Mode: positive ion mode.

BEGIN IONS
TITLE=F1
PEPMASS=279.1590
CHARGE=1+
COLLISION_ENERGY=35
149.023 100 C8H5O3+
52.064 7
182.801 7
61.068 7
51.044 7
181.169 7
53.928 6
END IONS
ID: Ion C16H23O4+, likely [M+H]+ of C16H22O4; structure open. Class: Benzene and substituted derivatives. Retention time: 453 s.
Chance of each structure for C16H22O4 [M+H]+: Diisobutyl phthalate, CC(C)COC(=O)c1ccccc1C(=O)OCC(C)C (30%); Dibutyl phthalate, CCCCOC(=O)c1ccccc1C(=O)OCCCC (8%); Octyl hydrogen phthalate, CCCCCCCCOC(=O)c1ccccc1C(=O)O (7%); MEHP, CCCCC(CC)COC(=O)c1ccccc1C(=O)O (5%); not listed (50%)

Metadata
Mass spectrometer: Q Exactive
Run type: blank
Method: HILIC positive mode DDA
Data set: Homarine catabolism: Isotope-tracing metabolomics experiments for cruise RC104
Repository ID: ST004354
